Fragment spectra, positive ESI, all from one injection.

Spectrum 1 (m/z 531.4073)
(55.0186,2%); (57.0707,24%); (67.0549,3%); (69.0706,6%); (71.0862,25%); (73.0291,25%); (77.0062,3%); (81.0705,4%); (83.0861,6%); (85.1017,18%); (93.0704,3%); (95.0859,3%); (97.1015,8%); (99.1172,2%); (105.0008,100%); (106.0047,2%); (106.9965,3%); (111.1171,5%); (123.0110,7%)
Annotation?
Likely CCCCCCCCCCCCOC(=O)CCSCCC(=O)OCCCCCCC(O)CCCCC or a close isomer (C30H58O5S, [M+H]+). Likely class: Carboxylic acids and derivatives. Observed at 547 s.
Possible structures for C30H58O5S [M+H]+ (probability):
  Didodecyl 3,3'-sulphinylbispropionate, CCCCCCCCCCCCOC(=O)CC[S+]([O-])CCC(=O)OCCCCCCCCCCCC 30%
  CCCCCCCCCCCCOC(=O)CCSCCC(=O)OCCCCCCC(O)CCCCC 5%
  CCCCCCCCCCCCOC(=O)CCSCC(O)C(=O)OCCCCCCCCCCCC 4%
  CC(C)CCCCCCCCCOC(=O)CC[S+]([O-])CCC(=O)OCCCCCCCCCC(C)C (in silico) 3%
  CCCCCCCCCCCCOC(=O)CCSCCC(=O)OCCCCCCCCCCCCO (in silico) 3%
  none of these 55%
Annotated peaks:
  m/z 57.0707 C4H9+
  m/z 69.0706 C5H9+
  m/z 71.0862 C5H11+
  m/z 73.0291 C3H5O2+
  m/z 81.0705 C6H9+
  m/z 83.0861 C6H11+
  m/z 85.1017 C6H13+
  m/z 97.1015 C7H13+
  m/z 105.0008 C3H5O2S+
  m/z 111.1171 C8H15+
  m/z 123.0110 C3H7O3S+

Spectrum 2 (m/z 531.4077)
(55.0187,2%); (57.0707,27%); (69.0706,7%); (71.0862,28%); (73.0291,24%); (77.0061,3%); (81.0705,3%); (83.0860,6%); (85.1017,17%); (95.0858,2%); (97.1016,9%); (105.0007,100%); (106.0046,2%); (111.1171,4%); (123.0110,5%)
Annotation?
Likely CCCCCCCCCCCCOC(=O)CCSCCC(=O)OCCCCCCC(O)CCCCC or a close isomer (C30H58O5S, [M+H]+). Likely class: Carboxylic acids and derivatives. Observed at 539 s.
Possible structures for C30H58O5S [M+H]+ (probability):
  Didodecyl 3,3'-sulphinylbispropionate, CCCCCCCCCCCCOC(=O)CC[S+]([O-])CCC(=O)OCCCCCCCCCCCC 30%
  CCCCCCCCCCCCOC(=O)CCSCCC(=O)OCCCCCCC(O)CCCCC 5%
  CCCCCCCCCCCCOC(=O)CCSCC(O)C(=O)OCCCCCCCCCCCC 4%
  CC(C)CCCCCCCCCOC(=O)CC[S+]([O-])CCC(=O)OCCCCCCCCCC(C)C (in silico) 3%
  CCCCCCCCCCCCOC(=O)CCSCCC(=O)OCCCCCCCCCCCCO (in silico) 3%
  none of these 55%
Annotated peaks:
  m/z 57.0707 C4H9+
  m/z 69.0706 C5H9+
  m/z 71.0862 C5H11+
  m/z 73.0291 C3H5O2+
  m/z 83.0860 C6H11+
  m/z 85.1017 C6H13+
  m/z 97.1016 C7H13+
  m/z 105.0007 C3H5O2S+
  m/z 111.1171 C8H15+
  m/z 123.0110 C3H7O3S+

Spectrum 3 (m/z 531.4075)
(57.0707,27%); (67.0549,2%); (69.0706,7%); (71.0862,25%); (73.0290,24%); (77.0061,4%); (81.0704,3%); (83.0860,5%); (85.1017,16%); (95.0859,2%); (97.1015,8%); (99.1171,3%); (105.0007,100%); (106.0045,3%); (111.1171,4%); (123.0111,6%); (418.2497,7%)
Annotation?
Likely CCCCCCCCCCCCOC(=O)CCSCCC(=O)OCCCCCCC(O)CCCCC or a close isomer (C30H58O5S, [M+H]+). Likely class: Carboxylic acids and derivatives. Observed at 550 s.
Possible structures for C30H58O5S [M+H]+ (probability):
  Didodecyl 3,3'-sulphinylbispropionate, CCCCCCCCCCCCOC(=O)CC[S+]([O-])CCC(=O)OCCCCCCCCCCCC 30%
  CCCCCCCCCCCCOC(=O)CCSCCC(=O)OCCCCCCC(O)CCCCC 5%
  CCCCCCCCCCCCOC(=O)CCSCC(O)C(=O)OCCCCCCCCCCCC 4%
  CC(C)CCCCCCCCCOC(=O)CC[S+]([O-])CCC(=O)OCCCCCCCCCC(C)C (in silico) 3%
  CCCCCCCCCCCCOC(=O)CCSCCC(=O)OCCCCCCCCCCCCO (in silico) 3%
  none of these 55%
Annotated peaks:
  m/z 57.0707 C4H9+
  m/z 69.0706 C5H9+
  m/z 71.0862 C5H11+
  m/z 73.0290 C3H5O2+
  m/z 77.0061 C2H5OS+
  m/z 83.0860 C6H11+
  m/z 85.1017 C6H13+
  m/z 97.1015 C7H13+
  m/z 105.0007 C3H5O2S+
  m/z 111.1171 C8H15+
  m/z 123.0111 C3H7O3S+

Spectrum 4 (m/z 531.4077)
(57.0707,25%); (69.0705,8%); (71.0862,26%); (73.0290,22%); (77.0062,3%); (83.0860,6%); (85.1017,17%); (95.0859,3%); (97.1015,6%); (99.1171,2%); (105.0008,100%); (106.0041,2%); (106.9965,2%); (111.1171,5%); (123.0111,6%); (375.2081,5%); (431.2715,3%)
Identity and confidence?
Likely CCCCCCCCCCCCOC(=O)CCSCCC(=O)OCCCCCCC(O)CCCCC or a close isomer (C30H58O5S, [M+H]+). Likely class: Carboxylic acids and derivatives. Observed at 543 s.
Possible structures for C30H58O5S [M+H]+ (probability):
  Didodecyl 3,3'-sulphinylbispropionate, CCCCCCCCCCCCOC(=O)CC[S+]([O-])CCC(=O)OCCCCCCCCCCCC 30%
  CCCCCCCCCCCCOC(=O)CCSCCC(=O)OCCCCCCC(O)CCCCC 5%
  CCCCCCCCCCCCOC(=O)CCSCC(O)C(=O)OCCCCCCCCCCCC 4%
  CC(C)CCCCCCCCCOC(=O)CC[S+]([O-])CCC(=O)OCCCCCCCCCC(C)C (in silico) 3%
  CCCCCCCCCCCCOC(=O)CCSCCC(=O)OCCCCCCCCCCCCO (in silico) 3%
  none of these 55%
Annotated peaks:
  m/z 57.0707 C4H9+
  m/z 69.0705 C5H9+
  m/z 71.0862 C5H11+
  m/z 73.0290 C3H5O2+
  m/z 83.0860 C6H11+
  m/z 85.1017 C6H13+
  m/z 97.1015 C7H13+
  m/z 105.0008 C3H5O2S+
  m/z 111.1171 C8H15+
  m/z 123.0111 C3H7O3S+

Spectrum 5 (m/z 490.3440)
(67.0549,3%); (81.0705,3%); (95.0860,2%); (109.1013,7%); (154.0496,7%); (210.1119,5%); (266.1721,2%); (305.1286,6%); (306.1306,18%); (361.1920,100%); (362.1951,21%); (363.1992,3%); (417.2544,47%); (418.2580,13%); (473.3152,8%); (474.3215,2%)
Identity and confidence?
The ion is C29H49NO3P+. Another ion of the same compound would help confirm this. Observed at 533 s.

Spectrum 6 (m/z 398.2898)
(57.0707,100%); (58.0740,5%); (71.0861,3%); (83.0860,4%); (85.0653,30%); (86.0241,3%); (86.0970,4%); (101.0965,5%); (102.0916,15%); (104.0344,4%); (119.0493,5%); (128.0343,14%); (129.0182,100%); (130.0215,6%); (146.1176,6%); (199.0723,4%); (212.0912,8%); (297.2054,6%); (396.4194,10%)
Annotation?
Tentative composition C22H40NO5+. Observed at 527 s.
Annotated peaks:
  m/z 57.0707 C4H9+
  m/z 85.0653 C5H9O+
  m/z 86.0970 C5H12N+
  m/z 101.0965 C6H13O+
  m/z 102.0916 C5H12NO+
  m/z 104.0344 C3H6NO3+
  m/z 119.0493 C8H7O+
  m/z 128.0343 C5H6NO3+
  m/z 129.0182 C5H5O4+
  m/z 146.1176 C7H16NO2+

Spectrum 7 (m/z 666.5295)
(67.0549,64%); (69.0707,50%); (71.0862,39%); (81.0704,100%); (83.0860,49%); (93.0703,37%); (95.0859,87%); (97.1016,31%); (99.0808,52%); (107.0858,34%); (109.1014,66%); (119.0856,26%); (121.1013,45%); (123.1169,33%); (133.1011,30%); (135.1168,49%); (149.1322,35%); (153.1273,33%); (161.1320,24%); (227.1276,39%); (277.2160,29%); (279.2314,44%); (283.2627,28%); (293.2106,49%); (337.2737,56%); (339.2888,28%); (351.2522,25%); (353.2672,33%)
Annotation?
Tentative composition C39H72NO7+. Observed at 552 s.
Annotated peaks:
  m/z 67.0549 C5H7+
  m/z 69.0707 C5H9+
  m/z 71.0862 C5H11+
  m/z 81.0704 C6H9+
  m/z 83.0860 C6H11+
  m/z 93.0703 C7H9+
  m/z 95.0859 C7H11+
  m/z 97.1016 C7H13+
  m/z 99.0808 C6H11O+
  m/z 107.0858 C8H11+
  m/z 109.1014 C8H13+
  m/z 119.0856 C9H11+
  m/z 121.1013 C9H13+
  m/z 123.1169 C9H15+
  m/z 133.1011 C10H13+
  m/z 135.1168 C10H15+
  m/z 149.1322 C11H17+
  m/z 153.1273 C10H17O+
  m/z 161.1320 C12H17+
  m/z 227.1276 C12H19O4+
  m/z 277.2160 C18H29O2+
  m/z 337.2737 C21H37O3+

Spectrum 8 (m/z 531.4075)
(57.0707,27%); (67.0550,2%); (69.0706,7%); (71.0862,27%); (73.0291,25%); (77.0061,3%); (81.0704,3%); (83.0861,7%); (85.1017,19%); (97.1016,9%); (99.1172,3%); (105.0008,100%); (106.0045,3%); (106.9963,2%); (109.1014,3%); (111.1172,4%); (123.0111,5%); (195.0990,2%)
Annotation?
Likely CCCCCCCCCCCCOC(=O)CCSCCC(=O)OCCCCCCC(O)CCCCC or a close isomer (C30H58O5S, [M+H]+). Likely class: Carboxylic acids and derivatives. Observed at 554 s.
Possible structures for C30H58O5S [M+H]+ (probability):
  Didodecyl 3,3'-sulphinylbispropionate, CCCCCCCCCCCCOC(=O)CC[S+]([O-])CCC(=O)OCCCCCCCCCCCC 30%
  CCCCCCCCCCCCOC(=O)CCSCCC(=O)OCCCCCCC(O)CCCCC 5%
  CCCCCCCCCCCCOC(=O)CCSCC(O)C(=O)OCCCCCCCCCCCC 4%
  CC(C)CCCCCCCCCOC(=O)CC[S+]([O-])CCC(=O)OCCCCCCCCCC(C)C (in silico) 3%
  CCCCCCCCCCCCOC(=O)CCSCCC(=O)OCCCCCCCCCCCCO (in silico) 3%
  none of these 55%
Annotated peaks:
  m/z 57.0707 C4H9+
  m/z 69.0706 C5H9+
  m/z 71.0862 C5H11+
  m/z 73.0291 C3H5O2+
  m/z 83.0861 C6H11+
  m/z 85.1017 C6H13+
  m/z 97.1016 C7H13+
  m/z 105.0008 C3H5O2S+
  m/z 123.0111 C3H7O3S+

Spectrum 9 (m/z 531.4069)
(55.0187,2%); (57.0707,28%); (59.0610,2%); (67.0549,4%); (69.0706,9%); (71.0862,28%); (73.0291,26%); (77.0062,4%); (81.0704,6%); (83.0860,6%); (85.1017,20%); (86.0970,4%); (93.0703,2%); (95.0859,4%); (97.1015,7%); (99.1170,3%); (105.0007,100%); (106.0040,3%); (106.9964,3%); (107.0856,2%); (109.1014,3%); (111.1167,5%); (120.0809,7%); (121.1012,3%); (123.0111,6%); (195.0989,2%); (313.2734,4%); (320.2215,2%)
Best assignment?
Likely CCCCCCCCCCCCOC(=O)CCSCCC(=O)OCCCCCCC(O)CCCCC or a close isomer (C30H58O5S, [M+H]+). Likely class: Carboxylic acids and derivatives. Observed at 530 s.
Possible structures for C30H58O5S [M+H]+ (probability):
  Didodecyl 3,3'-sulphinylbispropionate, CCCCCCCCCCCCOC(=O)CC[S+]([O-])CCC(=O)OCCCCCCCCCCCC 30%
  CCCCCCCCCCCCOC(=O)CCSCCC(=O)OCCCCCCC(O)CCCCC 5%
  CCCCCCCCCCCCOC(=O)CCSCC(O)C(=O)OCCCCCCCCCCCC 4%
  CC(C)CCCCCCCCCOC(=O)CC[S+]([O-])CCC(=O)OCCCCCCCCCC(C)C (in silico) 3%
  CCCCCCCCCCCCOC(=O)CCSCCC(=O)OCCCCCCCCCCCCO (in silico) 3%
  none of these 55%
Annotated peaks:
  m/z 57.0707 C4H9+
  m/z 69.0706 C5H9+
  m/z 71.0862 C5H11+
  m/z 73.0291 C3H5O2+
  m/z 77.0062 C2H5OS+
  m/z 81.0704 C6H9+
  m/z 83.0860 C6H11+
  m/z 85.1017 C6H13+
  m/z 95.0859 C7H11+
  m/z 97.1015 C7H13+
  m/z 105.0007 C3H5O2S+
  m/z 111.1167 C8H15+
  m/z 123.0111 C3H7O3S+
  m/z 313.2734 C19H37O3+

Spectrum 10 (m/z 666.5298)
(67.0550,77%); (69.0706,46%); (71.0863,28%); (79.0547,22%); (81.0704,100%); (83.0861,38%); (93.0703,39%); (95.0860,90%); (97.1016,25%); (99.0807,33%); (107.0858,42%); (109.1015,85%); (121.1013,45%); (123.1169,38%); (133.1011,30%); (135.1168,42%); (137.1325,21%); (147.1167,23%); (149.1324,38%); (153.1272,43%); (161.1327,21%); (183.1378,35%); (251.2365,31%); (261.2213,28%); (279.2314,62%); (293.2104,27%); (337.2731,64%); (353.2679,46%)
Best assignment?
Tentative composition C39H72NO7+. Observed at 549 s.
Annotated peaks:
  m/z 67.0550 C5H7+
  m/z 69.0706 C5H9+
  m/z 71.0863 C5H11+
  m/z 79.0547 C6H7+
  m/z 81.0704 C6H9+
  m/z 83.0861 C6H11+
  m/z 93.0703 C7H9+
  m/z 95.0860 C7H11+
  m/z 97.1016 C7H13+
  m/z 99.0807 C6H11O+
  m/z 107.0858 C8H11+
  m/z 109.1015 C8H13+
  m/z 121.1013 C9H13+
  m/z 123.1169 C9H15+
  m/z 133.1011 C10H13+
  m/z 135.1168 C10H15+
  m/z 137.1325 C10H17+
  m/z 147.1167 C11H15+
  m/z 149.1324 C11H17+
  m/z 153.1272 C10H17O+
  m/z 161.1327 C12H17+
  m/z 183.1378 C11H19O2+
  m/z 251.2365 C17H31O+
  m/z 261.2213 C18H29O+
  m/z 279.2314 C18H31O2+

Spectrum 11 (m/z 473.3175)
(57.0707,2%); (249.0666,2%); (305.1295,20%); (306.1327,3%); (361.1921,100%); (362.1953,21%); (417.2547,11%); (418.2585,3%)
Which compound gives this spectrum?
Ion C29H46O3P+, likely [M+H]+ of C29H45O3P; structure open. Observed at 533 s.

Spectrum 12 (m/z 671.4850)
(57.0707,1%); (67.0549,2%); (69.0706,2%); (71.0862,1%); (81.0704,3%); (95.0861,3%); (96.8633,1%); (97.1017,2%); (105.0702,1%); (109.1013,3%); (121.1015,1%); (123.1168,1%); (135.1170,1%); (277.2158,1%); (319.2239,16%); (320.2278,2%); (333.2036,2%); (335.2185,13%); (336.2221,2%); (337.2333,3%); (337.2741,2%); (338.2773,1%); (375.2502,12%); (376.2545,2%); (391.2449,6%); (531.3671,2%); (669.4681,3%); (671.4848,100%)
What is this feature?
Tentative composition C39H68NaO7+. Observed at 548 s.

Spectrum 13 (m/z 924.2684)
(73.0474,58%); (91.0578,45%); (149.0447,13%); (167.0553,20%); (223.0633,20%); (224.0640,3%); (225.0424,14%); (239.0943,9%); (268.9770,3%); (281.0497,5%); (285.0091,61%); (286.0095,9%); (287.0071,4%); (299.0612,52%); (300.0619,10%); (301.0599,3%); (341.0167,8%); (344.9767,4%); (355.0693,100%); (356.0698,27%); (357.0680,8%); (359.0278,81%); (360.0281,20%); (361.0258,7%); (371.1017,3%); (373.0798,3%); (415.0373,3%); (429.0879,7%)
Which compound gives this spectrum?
Likely siloxane background ion. Observed at 552 s.

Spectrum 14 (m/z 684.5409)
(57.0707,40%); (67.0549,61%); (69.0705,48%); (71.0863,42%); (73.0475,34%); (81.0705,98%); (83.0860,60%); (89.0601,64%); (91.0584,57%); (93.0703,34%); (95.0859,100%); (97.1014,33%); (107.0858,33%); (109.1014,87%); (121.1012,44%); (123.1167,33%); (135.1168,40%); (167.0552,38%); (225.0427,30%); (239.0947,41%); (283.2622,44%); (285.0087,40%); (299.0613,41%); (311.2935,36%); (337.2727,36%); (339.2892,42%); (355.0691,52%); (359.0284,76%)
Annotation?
Tentative composition C39H74NO8+. Observed at 543 s.
Annotated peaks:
  m/z 57.0707 C4H9+
  m/z 67.0549 C5H7+
  m/z 69.0705 C5H9+
  m/z 71.0863 C5H11+
  m/z 81.0705 C6H9+
  m/z 83.0860 C6H11+
  m/z 93.0703 C7H9+
  m/z 95.0859 C7H11+
  m/z 97.1014 C7H13+
  m/z 107.0858 C8H11+
  m/z 109.1014 C8H13+
  m/z 121.1012 C9H13+
  m/z 123.1167 C9H15+
  m/z 135.1168 C10H15+
  m/z 167.0552 C5H11O6+
  m/z 239.0947 C15H13NO2+•
  m/z 339.2892 C21H39O3+

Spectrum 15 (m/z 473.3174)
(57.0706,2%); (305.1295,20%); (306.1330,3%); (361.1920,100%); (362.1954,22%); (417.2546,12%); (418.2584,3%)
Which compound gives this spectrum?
Ion C29H46O3P+, likely [M+H]+ of C29H45O3P; structure open. Observed at 530 s.

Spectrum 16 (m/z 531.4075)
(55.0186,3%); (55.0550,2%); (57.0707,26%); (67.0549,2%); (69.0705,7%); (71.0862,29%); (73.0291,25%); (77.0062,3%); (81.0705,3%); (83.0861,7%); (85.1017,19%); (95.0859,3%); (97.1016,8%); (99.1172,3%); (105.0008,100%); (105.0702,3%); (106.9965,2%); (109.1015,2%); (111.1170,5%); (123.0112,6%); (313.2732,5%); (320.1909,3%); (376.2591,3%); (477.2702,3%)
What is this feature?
Likely CCCCCCCCCCCCOC(=O)CCSCCC(=O)OCCCCCCC(O)CCCCC or a close isomer (C30H58O5S, [M+H]+). Likely class: Carboxylic acids and derivatives. Observed at 535 s.
Possible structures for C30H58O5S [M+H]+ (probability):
  Didodecyl 3,3'-sulphinylbispropionate, CCCCCCCCCCCCOC(=O)CC[S+]([O-])CCC(=O)OCCCCCCCCCCCC 30%
  CCCCCCCCCCCCOC(=O)CCSCCC(=O)OCCCCCCC(O)CCCCC 5%
  CCCCCCCCCCCCOC(=O)CCSCC(O)C(=O)OCCCCCCCCCCCC 4%
  CC(C)CCCCCCCCCOC(=O)CC[S+]([O-])CCC(=O)OCCCCCCCCCC(C)C (in silico) 3%
  CCCCCCCCCCCCOC(=O)CCSCCC(=O)OCCCCCCCCCCCCO (in silico) 3%
  none of these 55%
Annotated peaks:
  m/z 57.0707 C4H9+
  m/z 69.0705 C5H9+
  m/z 71.0862 C5H11+
  m/z 73.0291 C3H5O2+
  m/z 83.0861 C6H11+
  m/z 85.1017 C6H13+
  m/z 97.1016 C7H13+
  m/z 105.0008 C3H5O2S+
  m/z 111.1170 C8H15+
  m/z 123.0112 C3H7O3S+

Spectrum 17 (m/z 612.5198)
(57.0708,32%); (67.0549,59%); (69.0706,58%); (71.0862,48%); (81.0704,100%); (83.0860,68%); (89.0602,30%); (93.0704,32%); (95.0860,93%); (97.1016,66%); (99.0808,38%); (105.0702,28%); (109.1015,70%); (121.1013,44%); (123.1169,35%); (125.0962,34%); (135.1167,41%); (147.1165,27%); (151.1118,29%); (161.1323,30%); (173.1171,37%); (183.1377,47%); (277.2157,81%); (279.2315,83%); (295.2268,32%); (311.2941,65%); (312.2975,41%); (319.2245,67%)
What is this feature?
Tentative composition C36H70NO6+. Observed at 537 s.
Annotated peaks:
  m/z 57.0708 C4H9+
  m/z 67.0549 C5H7+
  m/z 69.0706 C5H9+
  m/z 71.0862 C5H11+
  m/z 81.0704 C6H9+
  m/z 83.0860 C6H11+
  m/z 93.0704 C7H9+
  m/z 95.0860 C7H11+
  m/z 97.1016 C7H13+
  m/z 99.0808 C6H11O+
  m/z 105.0702 C8H9+
  m/z 109.1015 C8H13+
  m/z 121.1013 C9H13+
  m/z 123.1169 C9H15+
  m/z 125.0962 C8H13O+
  m/z 135.1167 C10H15+
  m/z 147.1165 C11H15+
  m/z 151.1118 C10H15O+
  m/z 161.1323 C12H17+
  m/z 173.1171 C9H17O3+
  m/z 183.1377 C11H19O2+
  m/z 279.2315 C18H31O2+
  m/z 295.2268 C18H31O3+
  m/z 311.2941 C20H39O2+

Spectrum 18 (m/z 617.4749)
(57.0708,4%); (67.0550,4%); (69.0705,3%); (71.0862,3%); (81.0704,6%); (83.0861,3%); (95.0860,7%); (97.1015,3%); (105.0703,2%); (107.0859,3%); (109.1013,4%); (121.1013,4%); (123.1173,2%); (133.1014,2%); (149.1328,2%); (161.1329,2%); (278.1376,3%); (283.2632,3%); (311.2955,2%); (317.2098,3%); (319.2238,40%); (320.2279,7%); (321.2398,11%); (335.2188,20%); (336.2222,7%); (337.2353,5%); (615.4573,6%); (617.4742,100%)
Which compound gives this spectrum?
Tentative composition C36H66NaO6+. Observed at 537 s.

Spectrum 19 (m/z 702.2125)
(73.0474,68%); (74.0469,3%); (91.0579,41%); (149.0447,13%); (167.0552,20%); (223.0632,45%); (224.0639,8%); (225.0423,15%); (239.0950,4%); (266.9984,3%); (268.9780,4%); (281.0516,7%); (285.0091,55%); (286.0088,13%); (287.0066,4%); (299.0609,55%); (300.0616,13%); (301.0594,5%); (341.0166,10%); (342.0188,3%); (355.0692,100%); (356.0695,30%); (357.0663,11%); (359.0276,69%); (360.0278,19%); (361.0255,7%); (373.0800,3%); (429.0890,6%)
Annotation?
Likely siloxane background ion. Observed at 547 s.

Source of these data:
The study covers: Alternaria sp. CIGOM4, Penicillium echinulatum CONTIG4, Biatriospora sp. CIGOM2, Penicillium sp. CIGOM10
Acquired on: Q Exactive Plus
Study design: Fungal strains from deep-sea sediments of the Gulf of Mexico were grown on rice medium under different temperature and light conditions (OSMAC) to explore chemical diversity and antimicrobial potential. Extracts were profiled by LC-MS/MS and molecular networking.
Sample: extract: methanol-chloroform 1:1, defatted with hexane; material: fungal solid rice culture extract
Study: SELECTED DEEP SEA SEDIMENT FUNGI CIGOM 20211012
